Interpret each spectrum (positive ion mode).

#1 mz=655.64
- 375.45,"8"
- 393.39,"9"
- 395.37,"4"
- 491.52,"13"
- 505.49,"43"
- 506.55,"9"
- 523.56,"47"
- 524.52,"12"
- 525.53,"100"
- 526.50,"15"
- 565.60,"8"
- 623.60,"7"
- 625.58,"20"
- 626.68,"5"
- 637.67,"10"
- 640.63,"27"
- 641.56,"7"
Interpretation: Likely inorganic or metal-containing ion. Confidence 0.65. It comes off at 22.8 min.

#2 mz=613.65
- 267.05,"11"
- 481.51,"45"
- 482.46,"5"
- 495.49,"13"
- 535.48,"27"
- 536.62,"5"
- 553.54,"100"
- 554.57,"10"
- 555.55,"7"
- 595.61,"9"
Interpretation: Likely inorganic or metal-containing ion. Confidence 0.65. It comes off at 24.7 min.

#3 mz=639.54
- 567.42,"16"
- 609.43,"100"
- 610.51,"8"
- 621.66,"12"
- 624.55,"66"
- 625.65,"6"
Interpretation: Likely inorganic or metal-containing ion. Confidence 0.65. It comes off at 20.2 min.

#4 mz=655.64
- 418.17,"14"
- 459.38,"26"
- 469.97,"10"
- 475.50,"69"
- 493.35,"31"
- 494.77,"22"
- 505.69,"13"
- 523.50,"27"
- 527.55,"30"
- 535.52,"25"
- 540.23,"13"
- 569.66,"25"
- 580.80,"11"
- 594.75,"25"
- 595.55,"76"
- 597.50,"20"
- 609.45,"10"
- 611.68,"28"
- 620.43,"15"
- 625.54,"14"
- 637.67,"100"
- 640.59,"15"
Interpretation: Likely inorganic or metal-containing ion. Confidence 0.65. It comes off at 20.0 min.

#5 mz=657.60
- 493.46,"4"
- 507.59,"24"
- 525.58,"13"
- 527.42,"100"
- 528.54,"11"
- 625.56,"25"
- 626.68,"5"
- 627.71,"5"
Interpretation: Likely inorganic or metal-containing ion. Confidence 0.65. It comes off at 23.3 min.

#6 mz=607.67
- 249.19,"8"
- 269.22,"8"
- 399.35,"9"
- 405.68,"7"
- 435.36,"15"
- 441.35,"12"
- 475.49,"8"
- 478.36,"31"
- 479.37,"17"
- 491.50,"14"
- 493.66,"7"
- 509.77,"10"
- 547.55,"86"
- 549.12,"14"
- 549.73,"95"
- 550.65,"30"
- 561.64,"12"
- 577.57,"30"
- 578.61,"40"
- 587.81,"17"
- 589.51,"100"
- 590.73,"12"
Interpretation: Likely inorganic or metal-containing ion. Confidence 0.65. It comes off at 24.4 min.

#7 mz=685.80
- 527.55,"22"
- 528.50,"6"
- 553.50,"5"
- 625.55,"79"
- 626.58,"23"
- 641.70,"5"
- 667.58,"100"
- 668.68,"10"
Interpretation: Likely inorganic or metal-containing ion. Confidence 0.65. It comes off at 19.7 min.

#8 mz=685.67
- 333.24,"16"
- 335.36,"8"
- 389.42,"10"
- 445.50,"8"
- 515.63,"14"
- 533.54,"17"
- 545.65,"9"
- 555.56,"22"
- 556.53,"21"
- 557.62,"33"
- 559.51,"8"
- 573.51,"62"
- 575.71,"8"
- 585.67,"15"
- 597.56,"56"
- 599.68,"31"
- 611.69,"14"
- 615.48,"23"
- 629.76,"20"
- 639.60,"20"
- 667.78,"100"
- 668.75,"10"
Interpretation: Likely inorganic or metal-containing ion. Confidence 0.65. It comes off at 27.0 min.

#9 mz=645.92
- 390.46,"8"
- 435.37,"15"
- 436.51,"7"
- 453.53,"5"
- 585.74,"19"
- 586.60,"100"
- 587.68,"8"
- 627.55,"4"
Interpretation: Likely inorganic or metal-containing ion. Confidence 0.65. It comes off at 23.4 min.

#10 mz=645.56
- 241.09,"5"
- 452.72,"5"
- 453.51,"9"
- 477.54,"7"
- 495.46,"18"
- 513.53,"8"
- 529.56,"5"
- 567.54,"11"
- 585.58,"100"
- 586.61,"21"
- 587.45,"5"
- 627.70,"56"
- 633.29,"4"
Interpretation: Likely inorganic or metal-containing ion. Confidence 0.65. It comes off at 20.4 min.

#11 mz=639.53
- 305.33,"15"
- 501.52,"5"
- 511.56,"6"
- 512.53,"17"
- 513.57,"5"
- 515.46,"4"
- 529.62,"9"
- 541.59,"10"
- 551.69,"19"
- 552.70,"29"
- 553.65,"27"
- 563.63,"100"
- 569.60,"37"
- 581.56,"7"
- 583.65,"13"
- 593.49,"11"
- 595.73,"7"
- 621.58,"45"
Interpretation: Likely inorganic or metal-containing ion. Confidence 0.65. It comes off at 28.2 min.

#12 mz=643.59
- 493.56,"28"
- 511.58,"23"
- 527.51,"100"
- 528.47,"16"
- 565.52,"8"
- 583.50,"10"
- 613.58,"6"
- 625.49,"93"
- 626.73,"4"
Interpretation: Likely inorganic or metal-containing ion. Confidence 0.65. It comes off at 19.8 min.

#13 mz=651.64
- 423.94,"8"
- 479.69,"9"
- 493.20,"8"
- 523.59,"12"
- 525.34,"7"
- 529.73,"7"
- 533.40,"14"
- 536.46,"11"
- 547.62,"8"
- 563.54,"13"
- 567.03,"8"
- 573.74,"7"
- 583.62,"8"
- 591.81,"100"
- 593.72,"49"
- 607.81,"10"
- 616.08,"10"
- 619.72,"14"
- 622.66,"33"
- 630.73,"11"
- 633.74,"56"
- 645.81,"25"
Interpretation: Likely inorganic or metal-containing ion. Confidence 0.65. It comes off at 24.3 min.

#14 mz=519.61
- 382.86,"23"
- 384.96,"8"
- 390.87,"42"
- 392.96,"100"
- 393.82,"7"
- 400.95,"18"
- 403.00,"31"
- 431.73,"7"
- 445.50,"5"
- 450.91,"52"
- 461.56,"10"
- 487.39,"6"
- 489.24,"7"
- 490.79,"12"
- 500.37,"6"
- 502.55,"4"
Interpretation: Likely inorganic or metal-containing ion. Confidence 0.65. It comes off at 24.6 min.

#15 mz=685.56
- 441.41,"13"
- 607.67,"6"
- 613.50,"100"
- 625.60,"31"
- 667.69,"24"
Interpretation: Likely inorganic or metal-containing ion. Confidence 0.65. It comes off at 21.7 min.

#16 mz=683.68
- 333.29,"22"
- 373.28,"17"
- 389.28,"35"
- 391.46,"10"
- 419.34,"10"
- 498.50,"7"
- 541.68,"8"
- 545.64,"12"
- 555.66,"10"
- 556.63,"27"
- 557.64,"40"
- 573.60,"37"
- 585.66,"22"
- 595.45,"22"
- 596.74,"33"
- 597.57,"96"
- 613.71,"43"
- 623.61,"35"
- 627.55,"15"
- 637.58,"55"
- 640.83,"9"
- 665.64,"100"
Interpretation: Likely inorganic or metal-containing ion. Confidence 0.65. It comes off at 26.4 min.

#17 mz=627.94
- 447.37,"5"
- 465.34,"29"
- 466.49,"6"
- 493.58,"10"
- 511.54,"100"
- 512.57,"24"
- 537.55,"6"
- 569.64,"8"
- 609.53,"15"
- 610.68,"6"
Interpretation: Likely inorganic or metal-containing ion. Confidence 0.65. It comes off at 22.1 min.

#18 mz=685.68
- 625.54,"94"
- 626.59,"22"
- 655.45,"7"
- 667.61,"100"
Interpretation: Likely inorganic or metal-containing ion. Confidence 0.65. It comes off at 20.6 min.

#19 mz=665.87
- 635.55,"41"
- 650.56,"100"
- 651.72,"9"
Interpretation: Likely inorganic or metal-containing ion. Confidence 0.65. It comes off at 22.6 min.

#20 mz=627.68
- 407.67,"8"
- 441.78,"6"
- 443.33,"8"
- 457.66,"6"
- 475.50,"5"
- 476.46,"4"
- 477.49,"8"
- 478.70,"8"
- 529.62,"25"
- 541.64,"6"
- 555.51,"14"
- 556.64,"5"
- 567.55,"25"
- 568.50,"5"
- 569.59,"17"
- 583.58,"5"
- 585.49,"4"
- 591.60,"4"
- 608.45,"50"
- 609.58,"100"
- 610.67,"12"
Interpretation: Likely inorganic or metal-containing ion. Confidence 0.65. It comes off at 21.1 min.

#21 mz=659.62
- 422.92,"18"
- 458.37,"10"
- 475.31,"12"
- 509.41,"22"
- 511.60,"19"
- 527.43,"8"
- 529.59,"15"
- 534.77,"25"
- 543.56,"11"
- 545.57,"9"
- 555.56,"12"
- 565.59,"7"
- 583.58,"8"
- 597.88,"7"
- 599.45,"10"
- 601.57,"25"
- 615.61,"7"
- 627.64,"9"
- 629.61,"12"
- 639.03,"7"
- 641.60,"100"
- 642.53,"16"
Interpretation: Likely inorganic or metal-containing ion. Confidence 0.65. It comes off at 20.1 min.

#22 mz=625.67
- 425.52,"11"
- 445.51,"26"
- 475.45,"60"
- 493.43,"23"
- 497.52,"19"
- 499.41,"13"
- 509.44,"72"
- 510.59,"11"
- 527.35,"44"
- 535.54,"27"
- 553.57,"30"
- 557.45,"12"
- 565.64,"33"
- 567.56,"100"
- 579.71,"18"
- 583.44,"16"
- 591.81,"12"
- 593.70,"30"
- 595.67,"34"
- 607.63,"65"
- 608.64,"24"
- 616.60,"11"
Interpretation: Likely inorganic or metal-containing ion. Confidence 0.65. It comes off at 21.6 min.

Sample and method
Species: Actaea racemosa
Acquired on: LTQ XL
Material: seed extract
Study: Analysis of botanicals and botanical supplements by LC-MS/MS-based molecular networking: approaches for annotating plant metabolites and authentication
